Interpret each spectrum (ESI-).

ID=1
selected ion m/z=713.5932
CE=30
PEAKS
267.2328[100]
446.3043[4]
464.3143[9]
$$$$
Ion formula probably C42H81O8-. This ion alone may not settle the call. The spectrum may be mixed. It comes off at 16.1 min.
Peaks: 267.2328 C17H31O2-

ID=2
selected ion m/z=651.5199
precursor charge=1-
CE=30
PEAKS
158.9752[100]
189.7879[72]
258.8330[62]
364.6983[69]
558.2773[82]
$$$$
Likely inorganic or metal-containing ion. It comes off at 16.2 min.

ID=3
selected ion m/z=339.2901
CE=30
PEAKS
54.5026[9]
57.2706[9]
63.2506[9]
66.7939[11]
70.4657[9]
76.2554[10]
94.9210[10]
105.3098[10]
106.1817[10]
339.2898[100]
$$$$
Ion formula probably C21H39O3-. A better scan would help confirm this. It comes off at 16.2 min.

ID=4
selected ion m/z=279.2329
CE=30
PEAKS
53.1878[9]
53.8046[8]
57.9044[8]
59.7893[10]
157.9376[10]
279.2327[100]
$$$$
Ion formula probably C18H31O2-. Possibly formed in the source. It comes off at 16.2 min.

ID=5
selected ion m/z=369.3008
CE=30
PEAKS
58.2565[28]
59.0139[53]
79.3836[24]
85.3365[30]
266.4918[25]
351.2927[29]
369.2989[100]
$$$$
Composition C22H41O4-; not identified further. The spectrum may be mixed. It comes off at 16.2 min.

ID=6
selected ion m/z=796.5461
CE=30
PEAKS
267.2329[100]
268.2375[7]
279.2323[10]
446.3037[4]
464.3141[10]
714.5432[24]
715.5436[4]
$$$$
Ion formula probably C42H80NNaO9P-. This ion alone may not settle the call. It comes off at 16.2 min.
Peaks: 267.2329 C17H31O2-; 279.2323 C18H31O2-; 446.3037 C23H45NO5P-; 464.3141 C23H47NO6P-

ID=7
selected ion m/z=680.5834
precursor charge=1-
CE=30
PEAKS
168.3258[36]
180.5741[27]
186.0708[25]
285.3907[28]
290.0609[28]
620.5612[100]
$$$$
Composition C41H78NO6-; not identified further. A better scan would help confirm this. It comes off at 16.1 min.

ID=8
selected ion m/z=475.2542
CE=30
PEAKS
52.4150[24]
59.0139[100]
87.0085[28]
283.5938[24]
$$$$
Composition C23H39O10-; not identified further. It comes off at 16.2 min.
Peaks: 59.0139 C2H3O2-; 87.0085 C3H3O3-

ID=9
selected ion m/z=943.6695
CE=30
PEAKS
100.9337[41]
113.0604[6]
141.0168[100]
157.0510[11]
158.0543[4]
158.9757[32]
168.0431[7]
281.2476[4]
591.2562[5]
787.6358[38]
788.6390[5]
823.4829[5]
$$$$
Not annotated. It comes off at 16.2 min.

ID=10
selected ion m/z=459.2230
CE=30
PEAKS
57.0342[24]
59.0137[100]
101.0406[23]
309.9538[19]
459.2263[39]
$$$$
Ion formula probably C22H35O10-. A better scan would help confirm this. The spectrum may be mixed. It comes off at 16.2 min.
Peaks: 57.0342 C3H5O-; 59.0137 C2H3O2-; 101.0406 C8H5-; 459.2263 C22H35O10- precursor

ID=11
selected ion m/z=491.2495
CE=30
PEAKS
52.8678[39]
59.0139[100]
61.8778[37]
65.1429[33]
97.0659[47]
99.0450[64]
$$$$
Ion formula probably C23H39O11-. It comes off at 16.1 min.
Peaks: 59.0139 C2H3O2-; 97.0659 C6H9O-; 99.0450 C5H7O2-

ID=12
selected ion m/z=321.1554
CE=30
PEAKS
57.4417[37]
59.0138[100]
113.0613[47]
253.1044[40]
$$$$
Ion formula probably C14H25O8-. It comes off at 16.2 min.
Peaks: 59.0138 C2H3O2-; 113.0613 C6H9O2-

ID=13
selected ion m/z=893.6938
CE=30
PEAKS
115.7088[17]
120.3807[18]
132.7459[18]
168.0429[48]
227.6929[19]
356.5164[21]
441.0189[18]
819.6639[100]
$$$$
Composition C48H98N2O10P-; not identified further. A better scan would help confirm this. It comes off at 16.2 min.

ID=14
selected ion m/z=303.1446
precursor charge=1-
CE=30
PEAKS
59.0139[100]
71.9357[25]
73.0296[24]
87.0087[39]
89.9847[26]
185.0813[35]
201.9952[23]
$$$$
Ion formula probably C14H23O7-. The spectrum may be mixed. It comes off at 16.2 min.
Peaks: 59.0139 C2H3O2-; 73.0296 C3H5O2-; 87.0087 C3H3O3-; 185.0813 C9H13O4-

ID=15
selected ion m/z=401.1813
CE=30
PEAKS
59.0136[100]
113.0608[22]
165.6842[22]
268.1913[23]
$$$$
Ion formula probably C19H29O9-. The spectrum may be mixed. It comes off at 16.2 min.
Peaks: 59.0136 C2H3O2-; 113.0608 C6H9O2-

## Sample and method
Instrument: Thermo Orbitrap ID-X Tribrid
Preparation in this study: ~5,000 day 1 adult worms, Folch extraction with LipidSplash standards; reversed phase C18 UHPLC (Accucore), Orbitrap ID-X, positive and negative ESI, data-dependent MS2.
Method: negative mode lipidomics, C18
Run type: pooled QC
Run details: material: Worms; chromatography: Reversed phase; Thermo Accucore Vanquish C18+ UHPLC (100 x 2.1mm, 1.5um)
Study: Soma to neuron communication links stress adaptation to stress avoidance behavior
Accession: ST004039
